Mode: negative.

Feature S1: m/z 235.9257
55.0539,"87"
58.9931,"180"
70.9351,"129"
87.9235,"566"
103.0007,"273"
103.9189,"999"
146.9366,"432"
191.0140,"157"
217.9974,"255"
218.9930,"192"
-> Likely iron adduct ion: FeC4H4O8-. Estimated probability 0.72. RT 3.4 min. Collision energy 30.

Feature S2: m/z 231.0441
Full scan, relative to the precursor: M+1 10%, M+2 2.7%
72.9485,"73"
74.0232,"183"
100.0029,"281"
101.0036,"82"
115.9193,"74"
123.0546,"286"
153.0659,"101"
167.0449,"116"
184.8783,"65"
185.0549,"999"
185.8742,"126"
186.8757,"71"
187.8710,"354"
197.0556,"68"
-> C8H11N2O4S-; most likely C8H12N2O4S as [M-H]-. No structure assigned. Estimated probability 0.72. RT 3.4 min. Collision energy 30.
Fragment ions: 74.0232 C2H4NO2-; 100.0029 C3H2NO3-; 123.0546 C6H7N2O-; 153.0659 C7H9N2O2- loss of CH2O2S; 167.0449 C7H7N2O3- loss of CH4OS; 185.0549 C7H9N2O4- loss of CH2S; 197.0556 C8H9N2O4- loss of H2S

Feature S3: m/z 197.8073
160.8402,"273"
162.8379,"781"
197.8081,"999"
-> Likely inorganic or metal-containing ion. Estimated probability 0.80. RT 3.5 min. Collision energy 30.

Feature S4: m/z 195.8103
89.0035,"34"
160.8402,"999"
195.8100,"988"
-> Likely inorganic or metal-containing ion. Estimated probability 0.80. RT 3.5 min. Collision energy 30.

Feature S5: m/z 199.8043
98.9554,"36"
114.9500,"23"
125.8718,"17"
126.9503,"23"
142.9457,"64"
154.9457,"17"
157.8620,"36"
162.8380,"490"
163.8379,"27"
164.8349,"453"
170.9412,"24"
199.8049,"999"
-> Likely inorganic or metal-containing ion. Estimated probability 0.80. RT 3.5 min. Collision energy 30.

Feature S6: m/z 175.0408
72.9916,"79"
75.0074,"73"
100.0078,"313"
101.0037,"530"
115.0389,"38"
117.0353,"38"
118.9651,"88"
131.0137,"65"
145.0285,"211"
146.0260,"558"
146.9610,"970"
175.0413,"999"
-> Precursor loses CH2O to 145.0285, C2H5NO2 to 100.0078. Formula: undetermined. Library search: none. RT 3.5 min. Collision energy 30.

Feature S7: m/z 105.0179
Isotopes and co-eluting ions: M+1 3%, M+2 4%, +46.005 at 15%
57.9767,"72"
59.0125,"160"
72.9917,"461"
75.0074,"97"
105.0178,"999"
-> Tentative composition C3H5O4-. Estimated probability 0.85. RT 3.5 min. Collision energy 30.
Fragment ions: 59.0125 C2H3O2- loss of CH2O2; 72.9917 C2HO3- loss of CH4O; 75.0074 C2H3O3- loss of CH2O; 105.0178 precursor

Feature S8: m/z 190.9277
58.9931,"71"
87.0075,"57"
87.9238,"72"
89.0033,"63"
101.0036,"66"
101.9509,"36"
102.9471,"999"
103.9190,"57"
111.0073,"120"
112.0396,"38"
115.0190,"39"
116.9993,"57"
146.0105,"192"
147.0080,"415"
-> Likely inorganic or metal-containing ion. This scan alone may not settle the call. Estimated probability 0.78. RT 3.5 min. Collision energy 30.

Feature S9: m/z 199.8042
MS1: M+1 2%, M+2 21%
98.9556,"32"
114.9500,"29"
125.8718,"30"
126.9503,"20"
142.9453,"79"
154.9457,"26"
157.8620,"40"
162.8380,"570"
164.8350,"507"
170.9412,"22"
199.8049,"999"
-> Likely inorganic or metal-containing ion. Estimated probability 0.80. RT 3.7 min. Collision energy 30.

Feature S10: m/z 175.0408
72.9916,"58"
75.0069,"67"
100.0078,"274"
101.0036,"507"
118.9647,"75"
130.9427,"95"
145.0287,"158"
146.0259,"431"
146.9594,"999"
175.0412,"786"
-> Precursor loses CH2O to 145.0287, C2H5NO2 to 100.0078. Formula: undetermined. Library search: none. RT 3.7 min. Collision energy 30.

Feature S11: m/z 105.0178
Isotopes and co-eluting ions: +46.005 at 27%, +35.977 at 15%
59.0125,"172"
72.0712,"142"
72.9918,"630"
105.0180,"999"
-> Tentative composition C3H5O4-. Estimated probability 0.72. RT 3.7 min. Collision energy 30.
Fragment ions: 59.0125 C2H3O2- loss of CH2O2; 72.9918 C2HO3- loss of CH4O; 105.0180 precursor

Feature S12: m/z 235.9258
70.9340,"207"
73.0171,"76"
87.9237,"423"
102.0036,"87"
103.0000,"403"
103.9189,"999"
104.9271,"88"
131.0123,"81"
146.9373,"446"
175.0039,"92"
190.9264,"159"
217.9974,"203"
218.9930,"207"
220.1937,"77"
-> Likely inorganic or metal-containing ion. Estimated probability 0.80. RT 3.7 min. Collision energy 30.

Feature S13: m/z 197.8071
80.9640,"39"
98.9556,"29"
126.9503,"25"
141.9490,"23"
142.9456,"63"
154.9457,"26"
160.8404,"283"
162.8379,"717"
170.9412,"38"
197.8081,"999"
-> Likely inorganic or metal-containing ion. Estimated probability 0.80. RT 3.9 min. Collision energy 30.

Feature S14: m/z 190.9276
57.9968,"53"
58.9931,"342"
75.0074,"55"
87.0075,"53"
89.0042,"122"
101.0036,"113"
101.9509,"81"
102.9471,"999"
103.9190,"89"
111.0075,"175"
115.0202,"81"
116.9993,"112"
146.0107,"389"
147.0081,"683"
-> Likely inorganic or metal-containing ion. This scan alone may not settle the call. Estimated probability 0.78. RT 3.9 min. Collision energy 30.

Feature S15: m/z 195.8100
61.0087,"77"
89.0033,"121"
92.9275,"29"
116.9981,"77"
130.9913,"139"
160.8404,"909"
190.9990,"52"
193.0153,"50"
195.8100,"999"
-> Likely inorganic or metal-containing ion. Estimated probability 0.80. The spectrum may be mixed. RT 3.9 min. Collision energy 30.

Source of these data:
Source: Homo sapiens
Mass spectrometer: Agilent 6545 QTOF
Sample metadata: material: breast cancer cells; strain: MDA-MB-231; extract: 80% methanol; genotype: control (empty vector); chromatography: Reversed phase; Agilent InfityLab Poroshell 120 SB-C18 (100 x 2.1mm, 2.7um)
Project: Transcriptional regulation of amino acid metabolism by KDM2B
